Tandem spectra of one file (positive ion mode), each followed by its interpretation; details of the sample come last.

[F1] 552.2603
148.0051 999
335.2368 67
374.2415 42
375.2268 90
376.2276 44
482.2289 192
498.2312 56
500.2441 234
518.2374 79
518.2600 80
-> Ion formula probably C26H43NNaO8S+. Likely class: Steroids and steroid derivatives. (p = 0.81). Retention 3.0 min.

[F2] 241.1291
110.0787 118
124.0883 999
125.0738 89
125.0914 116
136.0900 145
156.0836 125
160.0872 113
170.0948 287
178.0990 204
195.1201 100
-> Likely formula C10H16N4O3 ([M+H]+, ion C10H17N4O3+). Likely class: Peptidomimetics. A better scan would help confirm this. (p = 0.92). Retention 0.4 min.
Candidates for C10H16N4O3 [M+H]+, with the chance of each: Balenine, Cn1cnc(CC(NC(=O)CCN)C(=O)O)c1, p=0.10; Anserine, Cn1cncc1CC(NC(=O)CCN)C(=O)O, p=0.09; 2-(3-aminopropanoylamino)-3-(4H-imidazol-4-yl)butanoic acid, CC(C1C=NC=N1)C(NC(=O)CCN)C(=O)O, p=0.05; other, p=0.76
Fragment ions: 160.0872: C9H10N3+ (loss of CH7NO3)

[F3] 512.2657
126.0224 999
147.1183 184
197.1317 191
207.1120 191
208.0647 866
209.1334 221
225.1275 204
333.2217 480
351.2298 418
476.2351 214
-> Likely formula C26H41NO7S ([M+H]+, ion C26H42NO7S+). Likely class: Steroids and steroid derivatives. (p = 0.82). Retention 2.9 min.
Fragment ions: 126.0224: C2H8NO3S+; 197.1317: C15H17+; 208.0647: C7H14NO4S+; 209.1334: C16H17+; 225.1275: C16H17O+; 351.2298: C24H31O2+ (loss of C2H11NO5S)

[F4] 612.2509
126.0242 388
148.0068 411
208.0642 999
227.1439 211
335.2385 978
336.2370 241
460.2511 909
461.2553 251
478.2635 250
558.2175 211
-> Ion formula probably C26H46NO11S2+. (p = 0.59). Retention 3.0 min.
Fragment ions: 148.0068: C4H6NO3S+; 208.0642: C7H14NO4S+; 227.1439: C16H19O+; 558.2175: C26H40NO8S2+ (loss of 3 H2O)

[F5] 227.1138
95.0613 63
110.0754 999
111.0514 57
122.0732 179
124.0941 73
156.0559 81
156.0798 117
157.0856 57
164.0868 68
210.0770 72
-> Likely formula C9H14N4O3 ([M+H]+, ion C9H15N4O3+). Much of the strong signal is not assigned to this ion. Retention 1.5 min.

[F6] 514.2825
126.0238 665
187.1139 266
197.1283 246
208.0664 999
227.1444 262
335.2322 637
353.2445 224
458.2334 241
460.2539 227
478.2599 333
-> Ion formula C26H44NO7S+; adduct and structure open. Likely class: Steroids and steroid derivatives. (p = 0.99). Retention 3.0 min.
Candidates for C26H43NO7S [M+H]+, with the chance of each: 7-oxo-taurodeoxycholate, CC(CCC(=O)NCCS(=O)(=O)O)C1CCC2C3C(=O)CC4CC(O)CCC4(C)C3CC(O)C12C, p=0.16; CC(CCC(=O)NCCS(=O)(=O)O)C1C(O)CC2C3C(=O)CC4CC(O)CCC4(C)C3CCC21C (in silico), p=0.06; other, p=0.78
Fragment ions: 187.1139: C10H19OS+; 353.2445: C24H33O2+ (loss of C2H11NO5S); 460.2539: C26H38NO4S+ (loss of 3 H2O); 478.2599: C26H40NO5S+ (loss of 2 H2O)

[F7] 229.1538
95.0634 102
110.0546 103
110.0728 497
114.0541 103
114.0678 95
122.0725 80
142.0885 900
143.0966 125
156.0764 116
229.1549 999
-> Ion formula C11H21N2O3+; adduct and structure open. Retention 0.5 min.

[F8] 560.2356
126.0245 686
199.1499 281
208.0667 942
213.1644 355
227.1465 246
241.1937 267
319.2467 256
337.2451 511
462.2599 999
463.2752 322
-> Ion formula probably C26H42NO8S2+. Another ion of the same compound would help confirm this. (p = 0.59). Retention 3.1 min.
Fragment ions: 199.1499: C12H23S+; 213.1644: C16H21+; 227.1465: C13H23OS+; 241.1937: C18H25+

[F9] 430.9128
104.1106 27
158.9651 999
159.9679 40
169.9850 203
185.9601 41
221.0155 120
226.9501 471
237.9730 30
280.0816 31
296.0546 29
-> Reads as salt cluster ion (C6O6F9Na4+). (p = 0.95). Retention 0.2 min.

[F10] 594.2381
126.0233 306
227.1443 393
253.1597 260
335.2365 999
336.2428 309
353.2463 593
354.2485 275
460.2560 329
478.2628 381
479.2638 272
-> Likely formula C26H43NO10S2 ([M+H]+, ion C26H44NO10S2+). Likely class: Steroids and steroid derivatives. (p = 0.73). Retention 3.3 min.
Candidates for C26H43NO10S2 [M+H]+, with the chance of each: CC(CCC(=O)NCCS(=O)(=O)O)C1CCC2C3C(=O)CC4CC(OS(=O)(=O)O)CCC4(C)C3CC(O)C12C (in silico), p=0.10; other, p=0.90
Fragment ions: 335.2365: C24H31O+; 353.2463: C24H33O2+

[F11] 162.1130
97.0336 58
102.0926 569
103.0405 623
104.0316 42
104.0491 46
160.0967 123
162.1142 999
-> Precursor loses C3H9N to 103.0405, C2H4O2 to 102.0926. Low-mass fragments fit 102.0926 C5H12NO+. Formula: undetermined. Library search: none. Retention 0.3 min.

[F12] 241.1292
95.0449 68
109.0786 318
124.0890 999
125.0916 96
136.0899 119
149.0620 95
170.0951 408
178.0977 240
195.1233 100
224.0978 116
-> Likely formula C10H16N4O3 ([M+H]+, ion C10H17N4O3+). A better scan would help confirm this. (p = 0.72). Retention 1.6 min.
Fragment ions: 178.0977: C9H12N3O+ (loss of CH5NO2); 195.1233: C9H15N4O+ (loss of CH2O2)

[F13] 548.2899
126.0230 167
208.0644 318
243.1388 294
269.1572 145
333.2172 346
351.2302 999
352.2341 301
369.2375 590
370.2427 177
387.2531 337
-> Ion formula probably C26H46NO9S+. Another ion of the same compound would help confirm this. (p = 0.53). Retention 3.3 min.
Fragment ions: 126.0230: C2H8NO3S+; 208.0644: C7H14NO4S+; 243.1388: C16H19O2+; 351.2302: C24H31O2+ (loss of C2H15NO7S)

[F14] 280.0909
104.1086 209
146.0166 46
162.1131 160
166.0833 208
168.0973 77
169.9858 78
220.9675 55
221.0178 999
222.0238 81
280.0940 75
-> Likely Glycero-3-phosphocholine, C[N+](C)(C)CCOP(=O)([O-])OCC(O)CO (C8H20NO6P, [M+Na]+). Likely class: Glycerophospholipids. (p = 0.82). Retention 0.3 min.
Candidates for C8H20NO6P [M+Na]+, with the chance of each: Glycero-3-phosphocholine, C[N+](C)(C)CCOP(=O)([O-])OCC(O)CO, p=0.82; beta-glycerylphosphocholine, C[N+](C)(C)CCOP(=O)([O-])OC(CO)CO, p=0.07; other, p=0.11
Fragment ions: 162.1131: C7H16NO3+ (loss of CH4NaO3P); 221.0178: C5H11NaO6P+ (loss of C3H9N); 280.0940: C8H20NNaO6P+ (precursor)

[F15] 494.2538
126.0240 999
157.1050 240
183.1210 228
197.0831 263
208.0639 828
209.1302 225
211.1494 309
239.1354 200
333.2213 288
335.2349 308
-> Ion formula probably C26H40NO6S+. Likely class: Steroids and steroid derivatives. (p = 0.60). Retention 2.9 min.
Fragment ions: 157.1050: C9H17S+; 183.1210: C11H19S+; 197.0831: C7H17O4S+; 208.0639: C7H14NO4S+; 211.1494: C16H19+; 333.2213: C24H29O+ (loss of C2H11NO5S); 335.2349: C24H31O+ (loss of C2H9NO5S)

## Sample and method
Source given for the study: animalia
Mass spectrometer: maXis
Preparation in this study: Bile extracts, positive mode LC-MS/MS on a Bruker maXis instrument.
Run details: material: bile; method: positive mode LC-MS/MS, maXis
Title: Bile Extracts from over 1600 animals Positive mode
Keywords: Bile Acids, Animals, Bile Salts
Accession: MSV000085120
